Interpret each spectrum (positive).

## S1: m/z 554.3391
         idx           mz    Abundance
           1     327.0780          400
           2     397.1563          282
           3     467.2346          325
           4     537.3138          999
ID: Ion formula probably C33H49NO4P+.
Peak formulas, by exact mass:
  m/z 327.0780 C18H16O4P+
  m/z 397.1563 C23H26O4P+
  m/z 467.2346 C28H36O4P+ (C5H13N lost)
  m/z 537.3138 C33H46O4P+ (NH3 lost)
Chance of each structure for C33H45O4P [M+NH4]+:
  46% tris[4-(2-methylbutan-2-yl)phenyl] phosphate, CCC(C)(C)c1ccc(OP(=O)(Oc2ccc(C(C)(C)CC)cc2)Oc2ccc(C(C)(C)CC)cc2)cc1
  5% tris(4-pentylphenyl) phosphate, CCCCCc1ccc(OP(=O)(Oc2ccc(CCCCC)cc2)Oc2ccc(CCCCC)cc2)cc1
  49% other

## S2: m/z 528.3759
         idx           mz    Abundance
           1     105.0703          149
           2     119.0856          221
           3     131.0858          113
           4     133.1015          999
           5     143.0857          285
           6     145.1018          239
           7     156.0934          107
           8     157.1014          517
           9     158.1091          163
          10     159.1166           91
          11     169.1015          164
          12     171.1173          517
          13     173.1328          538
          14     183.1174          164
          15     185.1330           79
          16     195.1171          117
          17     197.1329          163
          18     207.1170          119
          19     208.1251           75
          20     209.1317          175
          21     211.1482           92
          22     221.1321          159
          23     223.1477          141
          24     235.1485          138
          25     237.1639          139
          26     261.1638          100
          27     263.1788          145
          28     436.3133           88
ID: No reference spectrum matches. Formula: undetermined. By mass alone: 173.1328 C13H17+, 171.1173 C13H15+, 169.1015 C13H13+, 159.1166 C12H15+, 157.1014 C12H13+, 145.1018 C11H13+, 143.0857 C11H11+, 133.1015 C10H13+, 131.0858 C10H11+, 119.0856 C9H11+, 105.0703 C8H9+.

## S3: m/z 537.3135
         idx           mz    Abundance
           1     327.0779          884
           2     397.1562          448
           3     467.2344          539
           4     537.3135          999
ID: Ion C33H46O4P+, likely [M+H]+ of C33H45O4P; structure open. Likely class: Organic phosphoric acids and derivatives.
Peak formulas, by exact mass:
  m/z 327.0779 C18H16O4P+
  m/z 397.1562 C23H26O4P+
  m/z 467.2344 C28H36O4P+ (C5H10 lost)
  m/z 537.3135 C33H46O4P+ precursor
Chance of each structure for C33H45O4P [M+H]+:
  49% tris[4-(2-methylbutan-2-yl)phenyl] phosphate, CCC(C)(C)c1ccc(OP(=O)(Oc2ccc(C(C)(C)CC)cc2)Oc2ccc(C(C)(C)CC)cc2)cc1
  3% tris[2-(2-methylbutan-2-yl)phenyl] phosphate, CCC(C)(C)c1ccccc1OP(=O)(Oc1ccccc1C(C)(C)CC)Oc1ccccc1C(C)(C)CC
  3% tris(4-pentan-3-ylphenyl) phosphate, CCC(CC)c1ccc(OP(=O)(Oc2ccc(C(CC)CC)cc2)Oc2ccc(C(CC)CC)cc2)cc1
  45% other

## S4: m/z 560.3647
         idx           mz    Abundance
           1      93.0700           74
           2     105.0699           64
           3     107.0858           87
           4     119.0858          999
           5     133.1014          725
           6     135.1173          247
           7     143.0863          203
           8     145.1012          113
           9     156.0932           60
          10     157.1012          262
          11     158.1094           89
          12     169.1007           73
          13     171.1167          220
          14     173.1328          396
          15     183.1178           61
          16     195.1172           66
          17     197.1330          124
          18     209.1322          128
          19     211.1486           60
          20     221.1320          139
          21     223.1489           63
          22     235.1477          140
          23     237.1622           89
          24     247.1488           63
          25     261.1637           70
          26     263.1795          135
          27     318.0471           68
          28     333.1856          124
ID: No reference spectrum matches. Formula: undetermined. By mass alone: 173.1328 C13H17+, 171.1167 C13H15+, 157.1012 C12H13+, 145.1012 C11H13+, 135.1173 C10H15+, 133.1014 C10H13+, 119.0858 C9H11+, 107.0858 C8H11+, 105.0699 C8H9+, 93.0700 C7H9+.

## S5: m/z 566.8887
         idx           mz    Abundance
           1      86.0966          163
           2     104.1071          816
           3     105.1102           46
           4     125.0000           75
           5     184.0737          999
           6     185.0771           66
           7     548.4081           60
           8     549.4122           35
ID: Reads as inorganic or metal-containing ion. A better scan would help confirm this.

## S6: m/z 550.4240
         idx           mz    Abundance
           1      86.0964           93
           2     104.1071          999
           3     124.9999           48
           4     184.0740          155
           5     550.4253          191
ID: Probably LPC O-21:1, C29H60NO6P, as [M+H]+.
Peak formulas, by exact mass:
  m/z 86.0964 C5H12N+
  m/z 104.1071 C5H14NO+
  m/z 124.9999 C2H6O4P+
  m/z 184.0740 C5H15NO4P+
  m/z 550.4253 C29H61NO6P+ precursor

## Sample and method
Mass spectrometer: Q Exactive
Preparation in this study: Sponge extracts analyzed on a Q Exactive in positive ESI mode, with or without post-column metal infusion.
Method: positive mode, no metal infusion
Material: sponge extract
Dataset: 06102022 QE pos-mode
